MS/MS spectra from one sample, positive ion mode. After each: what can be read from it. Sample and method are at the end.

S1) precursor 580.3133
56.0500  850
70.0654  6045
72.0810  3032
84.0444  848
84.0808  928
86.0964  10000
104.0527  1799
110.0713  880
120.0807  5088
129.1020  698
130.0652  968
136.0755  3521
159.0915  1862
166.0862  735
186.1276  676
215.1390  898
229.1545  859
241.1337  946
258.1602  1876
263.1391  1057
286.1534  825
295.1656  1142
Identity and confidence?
Small ions: 159.0915 C10H11N2+, 130.0652 C9H8N+, 86.0964 C5H12N+, 84.0808 C5H10N+, 84.0444 C4H6NO+, 72.0810 C4H10N+, 70.0654 C4H8N+, 56.0500 C3H6N+. No confident formula. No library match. RT = 3.1 min

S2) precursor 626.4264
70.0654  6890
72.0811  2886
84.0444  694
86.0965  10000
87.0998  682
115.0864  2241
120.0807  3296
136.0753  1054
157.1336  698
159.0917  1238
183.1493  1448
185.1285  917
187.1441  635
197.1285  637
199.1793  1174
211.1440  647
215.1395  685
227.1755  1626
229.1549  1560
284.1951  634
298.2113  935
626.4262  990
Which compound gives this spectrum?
Tentative composition C30H56N7O7+. This scan alone may not settle the call. RT = 3.3 min.
Assigned peaks: 70.0654 C4H8N+; 72.0811 C4H10N+; 84.0444 C4H6NO+; 86.0965 C5H12N+; 115.0864 C5H11N2O+; 157.1336 C8H17N2O+; 159.0917 C10H11N2+; 183.1493 C10H19N2O+; 185.1285 C9H17N2O2+; 187.1441 C9H19N2O2+; 197.1285 C10H17N2O2+; 211.1440 C11H19N2O2+; 215.1395 C10H19N2O3+; 227.1755 C12H23N2O2+; 229.1549 C11H21N2O3+; 298.2113 C15H28N3O3+; 626.4262 precursor

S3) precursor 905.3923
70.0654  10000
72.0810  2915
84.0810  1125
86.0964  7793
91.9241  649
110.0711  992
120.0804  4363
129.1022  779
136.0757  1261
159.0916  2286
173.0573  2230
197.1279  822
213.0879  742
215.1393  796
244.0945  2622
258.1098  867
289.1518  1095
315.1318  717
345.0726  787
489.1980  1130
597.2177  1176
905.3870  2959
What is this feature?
Small ions: 159.0916 C10H11N2+, 110.0711 C5H8N3+, 86.0964 C5H12N+, 84.0810 C5H10N+, 72.0810 C4H10N+, 70.0654 C4H8N+. No confident formula. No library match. RT = 3.4 min

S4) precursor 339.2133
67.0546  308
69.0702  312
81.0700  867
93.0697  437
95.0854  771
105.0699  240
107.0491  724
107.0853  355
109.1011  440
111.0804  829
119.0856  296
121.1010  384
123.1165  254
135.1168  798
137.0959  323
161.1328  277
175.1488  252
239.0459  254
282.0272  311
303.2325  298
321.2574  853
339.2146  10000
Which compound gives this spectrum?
Small ions: 161.1328 C12H17+, 137.0959 C9H13O+, 135.1168 C10H15+, 123.1165 C9H15+, 121.1010 C9H13+, 119.0856 C9H11+, 111.0804 C7H11O+, 109.1011 C8H13+, 107.0853 C8H11+, 107.0491 C7H7O+, 105.0699 C8H9+, 95.0854 C7H11+, 93.0697 C7H9+, 81.0700 C6H9+, 69.0702 C5H9+, 67.0546 C5H7+. No confident formula. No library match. RT = 4.6 min

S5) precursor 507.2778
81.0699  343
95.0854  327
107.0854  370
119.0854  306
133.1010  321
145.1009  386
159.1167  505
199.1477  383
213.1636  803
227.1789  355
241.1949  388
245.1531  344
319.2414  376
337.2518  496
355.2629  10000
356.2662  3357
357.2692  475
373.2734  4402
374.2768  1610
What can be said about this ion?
Tentative composition C22H44NaO11+. This ion alone may not settle the call. Some main peaks are unassigned, so the spectrum may be mixed. RT = 3.7 min

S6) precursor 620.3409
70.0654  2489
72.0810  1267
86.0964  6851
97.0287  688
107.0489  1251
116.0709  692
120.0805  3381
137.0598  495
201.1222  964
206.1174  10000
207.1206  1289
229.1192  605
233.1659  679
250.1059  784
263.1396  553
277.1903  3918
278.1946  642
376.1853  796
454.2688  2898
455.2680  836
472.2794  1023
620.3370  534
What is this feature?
Small ions: 116.0709 C5H10NO2+, 97.0287 C5H5O2+, 86.0964 C5H12N+, 72.0810 C4H10N+, 70.0654 C4H8N+. No confident formula. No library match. RT = 3.3 min

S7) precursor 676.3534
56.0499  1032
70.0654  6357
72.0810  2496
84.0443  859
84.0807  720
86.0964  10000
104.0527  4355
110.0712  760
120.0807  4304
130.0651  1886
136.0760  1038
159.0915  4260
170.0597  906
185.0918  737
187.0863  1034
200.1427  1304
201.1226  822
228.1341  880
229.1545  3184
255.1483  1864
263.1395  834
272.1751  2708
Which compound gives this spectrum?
Small ions: 159.0915 C10H11N2+, 130.0651 C9H8N+, 110.0712 C5H8N3+, 86.0964 C5H12N+, 84.0807 C5H10N+, 84.0443 C4H6NO+, 72.0810 C4H10N+, 70.0654 C4H8N+, 56.0499 C3H6N+. No confident formula. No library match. RT = 3.2 min

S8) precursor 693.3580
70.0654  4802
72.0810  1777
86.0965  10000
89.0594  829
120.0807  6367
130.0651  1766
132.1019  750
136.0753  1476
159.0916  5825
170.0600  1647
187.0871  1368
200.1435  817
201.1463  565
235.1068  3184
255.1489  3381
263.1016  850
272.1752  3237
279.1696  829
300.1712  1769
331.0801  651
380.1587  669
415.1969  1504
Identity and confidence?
Small ions: 159.0916 C10H11N2+, 132.1019 C6H14NO2+, 130.0651 C9H8N+, 89.0594 C4H9O2+, 86.0965 C5H12N+, 72.0810 C4H10N+, 70.0654 C4H8N+. Tentative formulas, best first: C35H53N2O12+ 0.14. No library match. RT = 3.6 min

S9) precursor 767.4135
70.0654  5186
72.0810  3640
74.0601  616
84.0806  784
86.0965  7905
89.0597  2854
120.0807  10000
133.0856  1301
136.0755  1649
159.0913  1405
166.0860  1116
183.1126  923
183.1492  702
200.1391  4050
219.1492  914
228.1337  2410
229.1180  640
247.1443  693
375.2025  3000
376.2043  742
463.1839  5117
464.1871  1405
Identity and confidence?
Small ions: 159.0913 C10H11N2+, 89.0597 C4H9O2+, 86.0965 C5H12N+, 84.0806 C5H10N+, 74.0601 C3H8NO+, 72.0810 C4H10N+, 70.0654 C4H8N+. No confident formula. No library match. RT = 3.2 min

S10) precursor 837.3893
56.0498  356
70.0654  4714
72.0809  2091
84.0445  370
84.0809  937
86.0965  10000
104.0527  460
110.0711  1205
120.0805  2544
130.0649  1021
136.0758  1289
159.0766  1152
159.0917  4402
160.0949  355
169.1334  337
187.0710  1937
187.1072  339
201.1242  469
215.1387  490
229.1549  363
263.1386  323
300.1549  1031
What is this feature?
Small ions: 159.0917 C10H11N2+, 159.0766 C6H11N2O3+, 130.0649 C9H8N+, 110.0711 C5H8N3+, 86.0965 C5H12N+, 84.0809 C5H10N+, 72.0809 C4H10N+, 70.0654 C4H8N+. No confident formula. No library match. RT = 3.3 min

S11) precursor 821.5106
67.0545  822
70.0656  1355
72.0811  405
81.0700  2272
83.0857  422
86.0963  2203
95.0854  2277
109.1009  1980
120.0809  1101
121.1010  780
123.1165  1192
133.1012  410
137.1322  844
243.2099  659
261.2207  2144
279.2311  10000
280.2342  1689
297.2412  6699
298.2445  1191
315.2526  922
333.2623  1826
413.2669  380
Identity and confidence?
Tentatively the lipid CAR 14:2;O2 (C21H37NO6, [2M+Na]+). This ion alone may not settle the call. RT = 3.7 min.
Assigned peaks: 67.0545 C5H7+; 70.0656 C4H8N+; 72.0811 C4H10N+; 81.0700 C6H9+; 83.0857 C6H11+; 86.0963 C5H12N+; 95.0854 C7H11+; 109.1009 C8H13+; 121.1010 C9H13+; 123.1165 C9H15+; 133.1012 C10H13+; 137.1322 C10H17+; 243.2099 C18H27+; 261.2207 C18H29O+; 279.2311 C18H31O2+; 315.2526 C18H35O4+; 333.2623 C18H37O5+

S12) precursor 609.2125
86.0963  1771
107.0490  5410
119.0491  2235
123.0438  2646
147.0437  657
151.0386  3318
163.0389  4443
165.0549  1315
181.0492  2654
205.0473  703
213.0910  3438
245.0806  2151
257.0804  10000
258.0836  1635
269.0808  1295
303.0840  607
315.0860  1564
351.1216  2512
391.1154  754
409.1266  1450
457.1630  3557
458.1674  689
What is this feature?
Small ions: 107.0490 C7H7O+, 86.0963 C5H12N+. No confident formula. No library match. RT = 4.1 min

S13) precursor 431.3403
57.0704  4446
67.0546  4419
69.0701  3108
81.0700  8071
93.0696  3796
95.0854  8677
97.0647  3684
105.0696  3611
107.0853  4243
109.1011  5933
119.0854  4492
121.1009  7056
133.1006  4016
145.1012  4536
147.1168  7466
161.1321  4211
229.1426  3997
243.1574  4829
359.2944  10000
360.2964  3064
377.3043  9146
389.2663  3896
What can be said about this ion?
Small ions: 161.1321 C12H17+, 147.1168 C11H15+, 145.1012 C11H13+, 133.1006 C10H13+, 121.1009 C9H13+, 119.0854 C9H11+, 109.1011 C8H13+, 107.0853 C8H11+, 105.0696 C8H9+, 97.0647 C6H9O+, 95.0854 C7H11+, 93.0696 C7H9+, 81.0700 C6H9+, 69.0701 C5H9+, 67.0546 C5H7+, 57.0704 C4H9+. No confident formula. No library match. RT = 4.5 min

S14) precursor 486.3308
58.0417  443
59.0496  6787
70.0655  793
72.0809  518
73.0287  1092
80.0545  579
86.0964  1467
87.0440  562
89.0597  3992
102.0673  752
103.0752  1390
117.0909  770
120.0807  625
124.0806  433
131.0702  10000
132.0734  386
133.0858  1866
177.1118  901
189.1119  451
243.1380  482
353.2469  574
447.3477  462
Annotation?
Small ions: 133.0858 C6H13O3+, 131.0702 C6H11O3+, 117.0909 C6H13O2+, 103.0752 C5H11O2+, 89.0597 C4H9O2+, 87.0440 C4H7O2+, 86.0964 C5H12N+, 73.0287 C3H5O2+, 72.0809 C4H10N+, 70.0655 C4H8N+, 59.0496 C3H7O+. No confident formula. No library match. RT = 3.5 min

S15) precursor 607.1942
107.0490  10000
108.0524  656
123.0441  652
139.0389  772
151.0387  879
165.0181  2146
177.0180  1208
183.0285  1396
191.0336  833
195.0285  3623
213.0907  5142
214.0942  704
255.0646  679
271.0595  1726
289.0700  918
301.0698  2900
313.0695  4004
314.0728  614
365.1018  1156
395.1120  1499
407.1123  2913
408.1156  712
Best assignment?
Ion C36H31O9+, likely [M+H]+ of C36H30O9; structure open. RT = 4.7 min.
Assigned peaks: 107.0490 C7H7O+; 123.0441 C7H7O2+; 139.0389 C7H7O3+; 151.0387 C8H7O3+; 165.0181 C8H5O4+; 177.0180 C9H5O4+; 183.0285 C8H7O5+; 191.0336 C10H7O4+; 195.0285 C9H7O5+; 213.0907 C14H13O2+; 255.0646 C15H11O4+; 271.0595 C15H11O5+; 289.0700 C15H13O6+; 301.0698 C16H13O6+; 313.0695 C17H13O6+; 365.1018 C21H17O6+; 395.1120 C22H19O7+; 407.1123 C23H19O7+

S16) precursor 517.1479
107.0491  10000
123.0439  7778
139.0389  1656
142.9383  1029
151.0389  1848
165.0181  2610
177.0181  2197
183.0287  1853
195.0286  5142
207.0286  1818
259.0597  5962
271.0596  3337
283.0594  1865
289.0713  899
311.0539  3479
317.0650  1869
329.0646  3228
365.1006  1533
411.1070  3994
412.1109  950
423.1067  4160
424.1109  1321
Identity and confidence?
Tentatively O=C1c2c(O)c(Cc3ccc(O)cc3)c(O)c(Cc3ccc(O)cc3)c2OC(c2ccc(O)c(O)c2)C1O (C29H24O9, [M+H]+). RT = 4.3 min.
Assigned peaks: 107.0491 C7H7O+; 123.0439 C7H7O2+; 139.0389 C7H7O3+; 151.0389 C8H7O3+; 165.0181 C8H5O4+; 177.0181 C9H5O4+; 183.0287 C8H7O5+; 195.0286 C9H7O5+; 207.0286 C10H7O5+; 259.0597 C14H11O5+; 271.0596 C15H11O5+; 283.0594 C16H11O5+; 289.0713 C15H13O6+; 311.0539 C17H11O6+; 317.0650 C16H13O7+; 329.0646 C17H13O7+; 365.1006 C21H17O6+; 411.1070 C22H19O8+; 423.1067 C23H19O8+ (loss of C6H6O)
Chance of each structure for C29H24O9 [M+H]+: O=C1c2c(O)c(Cc3ccc(O)cc3)c(O)c(Cc3ccc(O)cc3)c2OC(c2ccc(O)c(O)c2)C1O 0.67; not listed 0.33

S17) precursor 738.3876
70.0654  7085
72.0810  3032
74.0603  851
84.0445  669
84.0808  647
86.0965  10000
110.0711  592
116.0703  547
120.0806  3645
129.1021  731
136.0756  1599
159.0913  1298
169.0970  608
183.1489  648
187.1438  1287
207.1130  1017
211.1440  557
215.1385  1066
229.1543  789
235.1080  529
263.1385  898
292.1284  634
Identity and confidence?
Small ions: 169.0970 C8H13N2O2+, 159.0913 C10H11N2+, 116.0703 C5H10NO2+, 110.0711 C5H8N3+, 86.0965 C5H12N+, 84.0808 C5H10N+, 84.0445 C4H6NO+, 74.0603 C3H8NO+, 72.0810 C4H10N+, 70.0654 C4H8N+. No confident formula. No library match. RT = 3.1 min

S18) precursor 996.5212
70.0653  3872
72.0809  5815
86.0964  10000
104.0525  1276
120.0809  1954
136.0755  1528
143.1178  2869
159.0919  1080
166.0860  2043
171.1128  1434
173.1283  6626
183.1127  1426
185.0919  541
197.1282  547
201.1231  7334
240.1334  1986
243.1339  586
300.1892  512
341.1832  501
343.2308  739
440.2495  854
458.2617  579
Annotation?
Small ions: 173.1283 C8H17N2O2+, 171.1128 C8H15N2O2+, 159.0919 C10H11N2+, 143.1178 C7H15N2O+, 86.0964 C5H12N+, 72.0809 C4H10N+, 70.0653 C4H8N+. No confident formula. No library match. RT = 3.1 min

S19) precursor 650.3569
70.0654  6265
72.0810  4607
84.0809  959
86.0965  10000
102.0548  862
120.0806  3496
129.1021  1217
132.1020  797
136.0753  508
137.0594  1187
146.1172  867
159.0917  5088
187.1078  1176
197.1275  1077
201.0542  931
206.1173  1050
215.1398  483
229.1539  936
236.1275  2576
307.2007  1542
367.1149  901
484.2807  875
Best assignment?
Small ions: 159.0917 C10H11N2+, 132.1020 C6H14NO2+, 102.0548 C4H8NO2+, 86.0965 C5H12N+, 84.0809 C5H10N+, 72.0810 C4H10N+, 70.0654 C4H8N+. No confident formula. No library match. RT = 3.4 min

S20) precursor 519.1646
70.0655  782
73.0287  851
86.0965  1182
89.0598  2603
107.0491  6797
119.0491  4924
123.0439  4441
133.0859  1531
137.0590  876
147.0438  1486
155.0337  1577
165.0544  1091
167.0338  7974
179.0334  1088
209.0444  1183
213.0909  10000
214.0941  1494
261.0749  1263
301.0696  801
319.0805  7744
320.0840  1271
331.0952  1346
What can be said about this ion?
Small ions: 133.0859 C6H13O3+, 123.0439 C7H7O2+, 107.0491 C7H7O+, 89.0598 C4H9O2+, 86.0965 C5H12N+, 73.0287 C3H5O2+, 70.0655 C4H8N+. No confident formula. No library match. RT = 3.5 min

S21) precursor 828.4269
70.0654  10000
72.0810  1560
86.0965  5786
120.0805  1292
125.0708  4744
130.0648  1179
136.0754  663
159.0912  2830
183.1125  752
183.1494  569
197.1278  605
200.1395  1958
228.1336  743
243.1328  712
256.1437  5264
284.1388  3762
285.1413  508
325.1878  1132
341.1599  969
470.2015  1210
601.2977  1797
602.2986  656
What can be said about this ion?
Small ions: 159.0912 C10H11N2+, 130.0648 C9H8N+, 125.0708 C6H9N2O+, 86.0965 C5H12N+, 72.0810 C4H10N+, 70.0654 C4H8N+. No confident formula. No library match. RT = 3.1 min

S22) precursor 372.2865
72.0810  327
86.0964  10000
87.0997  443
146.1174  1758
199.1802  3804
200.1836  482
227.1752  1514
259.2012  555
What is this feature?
Ion C19H38N3O4+, likely [M+H]+ of C19H37N3O4; structure open. This scan alone may not settle the call. RT = 3.2 min.
Assigned peaks: 86.0964 C5H12N+; 146.1174 C7H16NO2+; 199.1802 C11H23N2O+; 227.1752 C12H23N2O2+; 259.2012 C13H27N2O3+

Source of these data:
Sample origin: Mus musculus
Instrument: Q Exactive
This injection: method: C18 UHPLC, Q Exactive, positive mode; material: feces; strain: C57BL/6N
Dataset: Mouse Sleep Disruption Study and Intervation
Tags: Sleep Disruption
